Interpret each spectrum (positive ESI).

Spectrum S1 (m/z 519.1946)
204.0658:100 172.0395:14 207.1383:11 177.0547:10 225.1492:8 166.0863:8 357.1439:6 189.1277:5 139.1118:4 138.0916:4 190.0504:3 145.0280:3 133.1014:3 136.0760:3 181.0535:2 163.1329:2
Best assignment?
Formula candidates: C29H31N2O5S+ (100% of fragment height). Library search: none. Eluted at 133 s.

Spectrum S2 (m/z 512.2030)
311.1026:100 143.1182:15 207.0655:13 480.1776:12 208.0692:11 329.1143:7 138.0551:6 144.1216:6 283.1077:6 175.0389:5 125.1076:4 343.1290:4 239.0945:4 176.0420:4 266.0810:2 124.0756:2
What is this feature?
Mass differences fit CH4O to 480.1776. Small ions: 143.1182 C7H15N2O+, 138.0551 C7H8NO2+. Formula candidates: C26H30N3O8+ (92% of fragment height). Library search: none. Eluted at 145 s.

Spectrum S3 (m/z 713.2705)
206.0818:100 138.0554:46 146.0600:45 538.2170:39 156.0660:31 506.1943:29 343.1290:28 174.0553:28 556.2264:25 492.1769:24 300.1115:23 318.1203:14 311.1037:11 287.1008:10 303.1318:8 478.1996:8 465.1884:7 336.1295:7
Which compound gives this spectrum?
Small ions: 156.0660 C7H10NO3+, 138.0554 C7H8NO2+. Formula candidates: C39H41N2O11+ (97% of fragment height). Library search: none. Eluted at 153 s.

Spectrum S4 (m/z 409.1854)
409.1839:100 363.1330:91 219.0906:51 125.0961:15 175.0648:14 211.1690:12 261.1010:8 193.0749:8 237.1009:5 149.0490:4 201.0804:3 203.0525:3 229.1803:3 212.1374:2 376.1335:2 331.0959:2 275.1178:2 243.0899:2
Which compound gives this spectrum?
Tentative composition C19H30NaO8+. This ion alone may not settle the call. Much of the strong signal is not assigned to this ion. Eluted at 131 s.

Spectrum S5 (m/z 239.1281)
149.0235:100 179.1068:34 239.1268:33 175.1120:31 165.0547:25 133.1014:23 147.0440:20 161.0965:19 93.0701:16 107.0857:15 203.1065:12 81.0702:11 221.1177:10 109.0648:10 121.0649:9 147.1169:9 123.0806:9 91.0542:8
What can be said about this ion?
Mass differences fit C2H4O2 to 179.1068, CH2O2 + H2O to 175.1120, C5H8O4 to 107.0857, C6H10O4 to 93.0701. C13H19O4+; most likely C13H18O4 as [M+H]+. No structure assigned. Eluted at 134 s.

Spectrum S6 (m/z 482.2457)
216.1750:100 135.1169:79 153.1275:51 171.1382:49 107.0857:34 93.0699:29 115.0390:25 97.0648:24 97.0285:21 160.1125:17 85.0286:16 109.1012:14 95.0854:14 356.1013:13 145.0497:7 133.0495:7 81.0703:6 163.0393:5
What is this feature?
Small ions: 171.1382 C10H19O2+, 153.1275 C10H17O+, 135.1169 C10H15+. Formula: undetermined. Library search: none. Eluted at 142 s.

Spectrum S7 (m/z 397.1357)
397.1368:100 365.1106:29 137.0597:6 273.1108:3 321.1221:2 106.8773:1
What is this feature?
Tentative composition C19H22N2NaO6+. This ion alone may not settle the call. Eluted at 160 s.

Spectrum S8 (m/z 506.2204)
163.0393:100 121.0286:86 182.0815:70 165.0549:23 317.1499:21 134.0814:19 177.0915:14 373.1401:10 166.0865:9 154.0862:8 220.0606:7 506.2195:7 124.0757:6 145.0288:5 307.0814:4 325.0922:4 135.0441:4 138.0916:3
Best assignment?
Small ions: 154.0862 C8H12NO2+, 134.0814 C5H12NO3+, 124.0757 C7H10NO+. Formula: undetermined. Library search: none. Eluted at 141 s.

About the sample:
Species: Cucumis melo
Acquired on: Q Exactive
Treatment: Pseudomonas 1606
Material: leaf 5
Study: bacterized plants
